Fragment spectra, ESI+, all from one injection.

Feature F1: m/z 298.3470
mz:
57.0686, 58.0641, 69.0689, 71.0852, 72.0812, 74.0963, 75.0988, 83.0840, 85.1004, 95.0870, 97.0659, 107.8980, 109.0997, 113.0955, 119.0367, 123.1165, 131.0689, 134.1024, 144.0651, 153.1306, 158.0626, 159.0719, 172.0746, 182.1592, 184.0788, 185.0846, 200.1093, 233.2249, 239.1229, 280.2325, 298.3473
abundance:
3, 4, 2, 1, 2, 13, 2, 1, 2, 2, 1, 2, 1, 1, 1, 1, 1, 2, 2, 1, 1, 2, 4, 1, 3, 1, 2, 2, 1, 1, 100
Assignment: The ion is C20H44N+. Observed at 17.5 min.

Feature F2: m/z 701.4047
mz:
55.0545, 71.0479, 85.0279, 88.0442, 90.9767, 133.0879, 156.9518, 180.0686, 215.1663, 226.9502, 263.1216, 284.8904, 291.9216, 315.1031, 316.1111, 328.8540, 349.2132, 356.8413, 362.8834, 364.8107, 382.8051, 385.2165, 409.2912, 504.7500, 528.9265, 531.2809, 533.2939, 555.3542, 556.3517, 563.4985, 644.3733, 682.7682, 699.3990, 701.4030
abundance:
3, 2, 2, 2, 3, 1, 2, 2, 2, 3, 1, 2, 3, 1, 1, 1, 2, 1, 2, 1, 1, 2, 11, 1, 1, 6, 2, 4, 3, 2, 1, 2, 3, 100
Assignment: Small ions: 85.0279 C4H5O2+, 55.0545 C4H7+. Observed at 17.5 min.

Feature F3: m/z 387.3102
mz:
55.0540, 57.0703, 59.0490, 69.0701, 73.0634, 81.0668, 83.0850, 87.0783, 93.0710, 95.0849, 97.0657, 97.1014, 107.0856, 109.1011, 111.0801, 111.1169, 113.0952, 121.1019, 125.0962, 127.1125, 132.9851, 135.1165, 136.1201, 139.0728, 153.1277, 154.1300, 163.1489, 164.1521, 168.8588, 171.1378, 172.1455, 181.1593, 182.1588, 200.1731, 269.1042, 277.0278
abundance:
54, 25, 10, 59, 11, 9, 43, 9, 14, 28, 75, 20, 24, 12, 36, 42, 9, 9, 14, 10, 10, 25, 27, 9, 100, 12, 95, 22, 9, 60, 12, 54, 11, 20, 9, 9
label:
C4H7+, C4H9+, C3H7O+, C5H9+, -, -, C6H11+, -, -, C7H11+, C6H9O+, C7H13+, C8H11+, C8H13+, C7H11O+, C8H15+, C7H13O+, C9H13+, C8H13O+, C8H15O+, -, C10H15+, -, -, C10H17O+, -, C12H19+, -, -, C10H19O2+, -, C12H21O+, -, -, -, -
Assignment: Tentative composition C22H43O5+. Observed at 17.5 min.

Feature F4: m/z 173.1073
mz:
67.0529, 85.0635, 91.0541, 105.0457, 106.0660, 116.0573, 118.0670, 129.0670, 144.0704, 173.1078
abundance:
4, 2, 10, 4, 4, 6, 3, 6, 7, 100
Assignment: The ion is C11H13N2+. Observed at 17.5 min.

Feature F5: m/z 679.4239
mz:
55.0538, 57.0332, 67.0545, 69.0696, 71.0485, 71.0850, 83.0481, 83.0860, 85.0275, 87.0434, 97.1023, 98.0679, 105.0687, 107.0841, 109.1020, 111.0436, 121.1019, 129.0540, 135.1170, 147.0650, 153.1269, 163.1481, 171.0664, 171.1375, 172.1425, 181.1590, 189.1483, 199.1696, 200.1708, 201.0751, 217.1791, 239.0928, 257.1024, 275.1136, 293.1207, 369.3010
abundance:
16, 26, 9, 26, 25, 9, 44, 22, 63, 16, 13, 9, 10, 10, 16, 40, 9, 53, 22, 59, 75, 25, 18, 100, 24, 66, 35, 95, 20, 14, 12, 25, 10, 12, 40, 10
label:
C4H7+, C3H5O+, C5H7+, C5H9+, C4H7O+, C5H11+, -, C6H11+, C4H5O2+, C4H7O2+, -, -, -, -, C8H13+, C6H7O2+, C9H13+, C6H9O3+, C10H15+, C6H11O4+, C10H17O+, C12H19+, -, C10H19O2+, -, C12H21O+, C10H21O3+, C12H23O2+, -, C9H13O5+, C12H25O3+, -, C12H17O6+, C12H19O7+, -, C22H41O4+
Assignment: [M+H]+ of C34H62O13; a weak lead is CCCCCCCCCC(CC(=O)OC(CCCCCCC)CC(=O)O)OC1OC(C)C(O)C(O)C1OC1OC(C)C(O)C(O)C1O or something close to it. Likely class: Fatty Acyls. Observed at 17.5 min.
Structure candidates for C34H62O13 [M+H]+, most likely first: 0.11 CCCCCCCCCC(CC(=O)OC(CCCCCCC)CC(=O)O)OC1OC(C)C(O)C(O)C1OC1OC(C)C(O)C(O)C1O; 0.04 CCCCCCCCCC(CC(=O)O)OC(=O)CC(CCCCCCC)OC1OC(C)C(O)C(O)C1OC1OC(C)C(O)C(O)C1O; 0.85 other

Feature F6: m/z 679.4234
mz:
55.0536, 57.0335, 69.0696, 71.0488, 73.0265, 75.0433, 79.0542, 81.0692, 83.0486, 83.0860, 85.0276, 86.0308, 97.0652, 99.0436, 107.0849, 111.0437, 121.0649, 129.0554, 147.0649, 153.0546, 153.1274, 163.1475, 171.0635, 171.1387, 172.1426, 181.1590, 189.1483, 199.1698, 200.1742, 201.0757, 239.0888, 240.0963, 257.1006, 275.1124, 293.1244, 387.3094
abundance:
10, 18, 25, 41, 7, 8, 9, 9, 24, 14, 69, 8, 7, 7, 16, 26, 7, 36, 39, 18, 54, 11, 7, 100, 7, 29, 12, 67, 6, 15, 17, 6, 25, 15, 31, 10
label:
C4H7+, C3H5O+, C5H9+, C4H7O+, -, C3H7O2+, C6H7+, C6H9+, C5H7O+, C6H11+, C4H5O2+, -, C6H9O+, C5H7O2+, C8H11+, C6H7O2+, C8H9O+, C6H9O3+, C6H11O4+, C8H9O3+, C10H17O+, C12H19+, -, C10H19O2+, -, C12H21O+, C10H21O3+, C12H23O2+, -, C9H13O5+, -, -, -, C12H19O7+, C12H21O8+, C22H43O5+
Assignment: [M+H]+ of C34H62O13; a weak lead is CCCCCCCCCC(CC(=O)OC(CCCCCCC)CC(=O)O)OC1OC(C)C(O)C(O)C1OC1OC(C)C(O)C(O)C1O or something close to it. Likely class: Fatty Acyls. Observed at 17.5 min.
Structure candidates for C34H62O13 [M+H]+, most likely first: 0.18 CCCCCCCCCC(CC(=O)OC(CCCCCCC)CC(=O)O)OC1OC(C)C(O)C(O)C1OC1OC(C)C(O)C(O)C1O; 0.14 CCCCCCCCCC(CC(=O)O)OC(=O)CC(CCCCCCC)OC1OC(C)C(O)C(O)C1OC1OC(C)C(O)C(O)C1O; 0.68 other

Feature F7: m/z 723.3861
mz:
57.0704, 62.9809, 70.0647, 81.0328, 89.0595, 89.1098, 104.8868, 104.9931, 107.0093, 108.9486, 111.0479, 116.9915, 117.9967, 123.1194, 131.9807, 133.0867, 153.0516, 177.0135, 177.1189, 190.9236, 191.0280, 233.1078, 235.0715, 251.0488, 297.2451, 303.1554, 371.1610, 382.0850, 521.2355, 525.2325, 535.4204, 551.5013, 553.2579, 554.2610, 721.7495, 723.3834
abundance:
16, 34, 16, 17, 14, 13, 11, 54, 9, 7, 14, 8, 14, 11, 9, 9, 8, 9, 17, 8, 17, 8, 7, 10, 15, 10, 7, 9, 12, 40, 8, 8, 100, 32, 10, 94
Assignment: Small ions: 89.0595 C4H9O2+, 70.0647 C4H8N+, 57.0704 C4H9+. Observed at 17.5 min.

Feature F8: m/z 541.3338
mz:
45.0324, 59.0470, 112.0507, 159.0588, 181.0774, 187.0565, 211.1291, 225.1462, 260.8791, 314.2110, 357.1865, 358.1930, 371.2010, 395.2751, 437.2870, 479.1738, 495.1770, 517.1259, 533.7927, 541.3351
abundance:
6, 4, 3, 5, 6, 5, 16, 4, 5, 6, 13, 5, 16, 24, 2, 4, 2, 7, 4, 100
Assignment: Tentative composition C27H50NaO9+. This scan alone may not settle the call. Observed at 17.5 min.

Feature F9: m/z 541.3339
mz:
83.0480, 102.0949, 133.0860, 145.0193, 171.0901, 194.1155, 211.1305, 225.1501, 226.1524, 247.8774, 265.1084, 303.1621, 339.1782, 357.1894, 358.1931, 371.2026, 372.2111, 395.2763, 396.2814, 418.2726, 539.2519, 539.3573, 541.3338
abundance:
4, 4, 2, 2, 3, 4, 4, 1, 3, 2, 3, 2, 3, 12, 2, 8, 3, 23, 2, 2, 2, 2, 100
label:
-, -, C6H13O3+, -, -, -, C10H20NaO3+, -, -, -, C14H17O5+, -, C16H28NaO6+, C16H30NaO7+, -, -, -, C21H40NaO5+, -, C25H38O5+•, -, -, precursor
Assignment: Tentative composition C27H50NaO9+. Observed at 17.6 min.
Structure candidates for C27H50O9 [M+Na]+, most likely first: 0.16 CCCCCCCC(COC1OC(C)C(O)C(O)C1O)CC(=O)OC(CCCCCCC)CC(=O)O; 0.04 CCCCCCCC(CC(=O)OC(CCCCCCC)CC(=O)O)OCC1OC(C)C(O)C(O)C1O; 0.04 CCCCCCCCC(CC(=O)OC(CCCCCCC)CC(=O)O)OC1OC(C)C(O)C(O)C1O; 0.76 other

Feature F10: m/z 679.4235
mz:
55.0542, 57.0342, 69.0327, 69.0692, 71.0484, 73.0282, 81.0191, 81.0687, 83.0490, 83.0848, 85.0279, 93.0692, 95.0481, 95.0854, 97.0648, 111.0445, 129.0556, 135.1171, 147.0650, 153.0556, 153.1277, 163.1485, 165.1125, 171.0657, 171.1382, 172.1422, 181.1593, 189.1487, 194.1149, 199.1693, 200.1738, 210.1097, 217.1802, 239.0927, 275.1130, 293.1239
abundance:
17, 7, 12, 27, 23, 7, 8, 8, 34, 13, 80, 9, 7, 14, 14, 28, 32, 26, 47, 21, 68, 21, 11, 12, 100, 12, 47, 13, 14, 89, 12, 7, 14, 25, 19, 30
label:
C4H7+, C3H5O+, C4H5O+, C5H9+, C4H7O+, C3H5O2+, CH5O4+, -, C5H7O+, C6H11+, C4H5O2+, C7H9+, -, C7H11+, C6H9O+, C6H7O2+, C6H9O3+, C10H15+, C6H11O4+, C8H9O3+, C10H17O+, C12H19+, C7H17O4+, C8H11O4+, C10H19O2+, -, C12H21O+, C10H21O3+, -, C12H23O2+, -, -, C12H25O3+, -, C12H19O7+, C12H21O8+
Assignment: [M+H]+ of C34H62O13; a weak lead is CCCCCCCCCC(CC(=O)OC(CCCCCCC)CC(=O)O)OC1OC(C)C(O)C(O)C1OC1OC(C)C(O)C(O)C1O or something close to it. Likely class: Fatty Acyls. Observed at 17.6 min.
Structure candidates for C34H62O13 [M+H]+, most likely first: 0.11 CCCCCCCCCC(CC(=O)OC(CCCCCCC)CC(=O)O)OC1OC(C)C(O)C(O)C1OC1OC(C)C(O)C(O)C1O; 0.04 CCCCCCCCCC(CC(=O)O)OC(=O)CC(CCCCCCC)OC1OC(C)C(O)C(O)C1OC1OC(C)C(O)C(O)C1O; 0.85 other

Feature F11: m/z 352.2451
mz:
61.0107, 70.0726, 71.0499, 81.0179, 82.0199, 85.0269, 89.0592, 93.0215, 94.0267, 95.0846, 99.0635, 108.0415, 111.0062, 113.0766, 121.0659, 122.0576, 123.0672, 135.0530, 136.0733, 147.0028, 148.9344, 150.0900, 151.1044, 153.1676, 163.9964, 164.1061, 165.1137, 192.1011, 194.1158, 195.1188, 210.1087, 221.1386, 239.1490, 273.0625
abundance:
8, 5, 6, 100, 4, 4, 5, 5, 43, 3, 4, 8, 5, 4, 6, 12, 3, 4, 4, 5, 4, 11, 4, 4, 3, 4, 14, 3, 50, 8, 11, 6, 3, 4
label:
-, -, C4H7O+, CH5O4+, -, -, -, -, C3H5NNaO+, -, -, C4H7NNaO+, C3H4NaO3+, -, C8H9O+, C5H9NNaO+, -, -, C6H11NNaO+, -, -, C7H13NNaO+, -, -, -, -, -, -, C9H17NNaO2+, -, -, -, -, -
Assignment: Ion C18H35NNaO4+, likely [M+Na]+ of C18H35NO4; structure open. Observed at 17.6 min.
Structure candidates for C18H35NO4 [M+Na]+, most likely first: 0.19 CCCCCCCCC1OOC(CCCCCCCC(N)=O)O1 (in silico); 0.81 other

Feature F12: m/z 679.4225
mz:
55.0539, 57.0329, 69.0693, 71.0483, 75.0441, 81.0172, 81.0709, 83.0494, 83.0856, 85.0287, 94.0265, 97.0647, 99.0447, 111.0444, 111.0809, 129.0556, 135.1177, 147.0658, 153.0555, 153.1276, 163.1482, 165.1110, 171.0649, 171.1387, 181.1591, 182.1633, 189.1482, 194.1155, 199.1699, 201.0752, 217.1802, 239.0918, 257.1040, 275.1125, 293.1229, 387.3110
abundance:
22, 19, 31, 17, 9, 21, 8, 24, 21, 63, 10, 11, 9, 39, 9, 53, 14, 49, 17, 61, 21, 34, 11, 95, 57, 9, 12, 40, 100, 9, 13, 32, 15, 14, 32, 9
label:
C4H7+, C3H5O+, C5H9+, C4H7O+, C3H7O2+, -, C6H9+, C5H7O+, C6H11+, C4H5O2+, -, C6H9O+, C5H7O2+, C6H7O2+, C7H11O+, C6H9O3+, C10H15+, C6H11O4+, C8H9O3+, C10H17O+, C12H19+, -, C8H11O4+, C10H19O2+, C12H21O+, -, C10H21O3+, -, C12H23O2+, C9H13O5+, C12H25O3+, C12H15O5+, -, C12H19O7+, C12H21O8+, C22H43O5+
Assignment: [M+H]+ of C34H62O13; a weak lead is CCCCCCCCCC(CC(=O)OC(CCCCCCC)CC(=O)O)OC1OC(C)C(O)C(O)C1OC1OC(C)C(O)C(O)C1O or something close to it. Likely class: Fatty Acyls. Observed at 17.6 min.
Structure candidates for C34H62O13 [M+H]+, most likely first: 0.11 CCCCCCCCCC(CC(=O)OC(CCCCCCC)CC(=O)O)OC1OC(C)C(O)C(O)C1OC1OC(C)C(O)C(O)C1O; 0.04 CCCCCCCCCC(CC(=O)O)OC(=O)CC(CCCCCCC)OC1OC(C)C(O)C(O)C1OC1OC(C)C(O)C(O)C1O; 0.85 other

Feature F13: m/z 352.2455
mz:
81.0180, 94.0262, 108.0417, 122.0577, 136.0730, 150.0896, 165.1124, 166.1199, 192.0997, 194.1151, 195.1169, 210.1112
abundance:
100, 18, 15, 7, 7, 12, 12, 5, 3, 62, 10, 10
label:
CH5O4+, C3H5NNaO+, C4H7NNaO+, C5H9NNaO+, C6H11NNaO+, C7H13NNaO+, C7H17O4+, C8H17NNaO+, -, C9H17NNaO2+, -, C9H17NNaO3+
Assignment: Ion C18H35NNaO4+, likely [M+Na]+ of C18H35NO4; structure open. Observed at 17.6 min.
Structure candidates for C18H35NO4 [M+Na]+, most likely first: 0.19 CCCCCCCCC1OOC(CCCCCCCC(N)=O)O1 (in silico); 0.81 other

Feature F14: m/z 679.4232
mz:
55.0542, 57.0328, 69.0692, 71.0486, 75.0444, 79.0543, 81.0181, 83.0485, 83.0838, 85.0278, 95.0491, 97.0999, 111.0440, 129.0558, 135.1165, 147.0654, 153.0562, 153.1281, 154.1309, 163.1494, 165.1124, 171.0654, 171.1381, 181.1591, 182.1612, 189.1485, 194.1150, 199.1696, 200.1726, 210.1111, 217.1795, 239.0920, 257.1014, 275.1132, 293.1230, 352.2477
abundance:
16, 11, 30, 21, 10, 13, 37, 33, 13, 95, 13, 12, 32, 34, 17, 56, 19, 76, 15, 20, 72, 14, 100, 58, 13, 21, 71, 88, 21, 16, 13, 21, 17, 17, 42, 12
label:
C4H7+, C3H5O+, C5H9+, C4H7O+, C3H7O2+, C6H7+, CH5O4+, C5H7O+, -, C4H5O2+, C6H7O+, -, C6H7O2+, -, C10H15+, C6H11O4+, -, C10H17O+, -, -, C7H17O4+, C8H11O4+, C10H19O2+, C12H21O+, -, C10H21O3+, -, C12H23O2+, -, -, C12H25O3+, C12H15O5+, C12H17O6+, C12H19O7+, C12H21O8+, -
Assignment: [M+H]+ of C34H62O13; a weak lead is CCCCCCCCCC(CC(=O)OC(CCCCCCC)CC(=O)O)OC1OC(C)C(O)C(O)C1OC1OC(C)C(O)C(O)C1O or something close to it. Likely class: Fatty Acyls. Observed at 17.6 min.
Structure candidates for C34H62O13 [M+H]+, most likely first: 0.11 CCCCCCCCCC(CC(=O)OC(CCCCCCC)CC(=O)O)OC1OC(C)C(O)C(O)C1OC1OC(C)C(O)C(O)C1O; 0.04 CCCCCCCCCC(CC(=O)O)OC(=O)CC(CCCCCCC)OC1OC(C)C(O)C(O)C1OC1OC(C)C(O)C(O)C1O; 0.85 other

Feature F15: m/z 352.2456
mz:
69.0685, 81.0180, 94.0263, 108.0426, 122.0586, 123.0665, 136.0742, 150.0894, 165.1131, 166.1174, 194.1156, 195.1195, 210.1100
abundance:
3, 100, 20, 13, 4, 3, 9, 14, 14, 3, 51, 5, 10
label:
-, CH5O4+, C3H5NNaO+, C4H7NNaO+, -, -, C6H11NNaO+, C7H13NNaO+, C7H17O4+, -, C9H17NNaO2+, -, C9H17NNaO3+
Assignment: Ion C18H35NNaO4+, likely [M+Na]+ of C18H35NO4; structure open. Observed at 17.6 min.
Structure candidates for C18H35NO4 [M+Na]+, most likely first: 0.19 CCCCCCCCC1OOC(CCCCCCCC(N)=O)O1 (in silico); 0.81 other

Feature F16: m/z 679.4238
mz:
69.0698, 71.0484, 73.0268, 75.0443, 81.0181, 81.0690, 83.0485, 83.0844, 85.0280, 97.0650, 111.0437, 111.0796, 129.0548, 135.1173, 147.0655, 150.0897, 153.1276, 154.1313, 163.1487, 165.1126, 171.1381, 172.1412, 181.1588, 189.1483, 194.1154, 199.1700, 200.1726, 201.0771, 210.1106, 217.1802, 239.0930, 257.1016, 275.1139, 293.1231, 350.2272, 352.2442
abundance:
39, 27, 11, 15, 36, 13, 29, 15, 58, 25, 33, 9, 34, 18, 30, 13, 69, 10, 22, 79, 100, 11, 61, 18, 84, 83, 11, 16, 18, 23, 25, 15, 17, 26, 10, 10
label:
C5H9+, C4H7O+, -, C3H7O2+, CH5O4+, C6H9+, C5H7O+, -, C4H5O2+, C6H9O+, C6H7O2+, C7H11O+, C6H9O3+, C10H15+, C6H11O4+, -, C10H17O+, -, C12H19+, C7H17O4+, C10H19O2+, -, C12H21O+, C10H21O3+, -, C12H23O2+, -, -, -, C12H25O3+, -, C12H17O6+, C12H19O7+, C12H21O8+, -, -
Assignment: [M+H]+ of C34H62O13; a weak lead is CCCCCCCCCC(CC(=O)OC(CCCCCCC)CC(=O)O)OC1OC(C)C(O)C(O)C1OC1OC(C)C(O)C(O)C1O or something close to it. Likely class: Fatty Acyls. Observed at 17.6 min.
Structure candidates for C34H62O13 [M+H]+, most likely first: 0.11 CCCCCCCCCC(CC(=O)OC(CCCCCCC)CC(=O)O)OC1OC(C)C(O)C(O)C1OC1OC(C)C(O)C(O)C1O; 0.04 CCCCCCCCCC(CC(=O)O)OC(=O)CC(CCCCCCC)OC1OC(C)C(O)C(O)C1OC1OC(C)C(O)C(O)C1O; 0.85 other

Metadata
Organism or sample type: Pseudomonas aeruginosa
Acquired on: timsTOF Pro
Preparation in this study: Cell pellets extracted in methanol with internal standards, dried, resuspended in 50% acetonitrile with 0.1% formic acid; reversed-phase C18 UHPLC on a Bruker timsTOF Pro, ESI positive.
Sample: method: reversed-phase C18 LC-MS, ESI positive, timsTOF Pro; medium: LB medium; material: bacterial cell pellet; strain: isolate ZG8038581181; extract: methanol; time: grown to OD600 about 2
Dataset: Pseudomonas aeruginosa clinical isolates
Keywords: Pseudomonas aeruginosa
Repository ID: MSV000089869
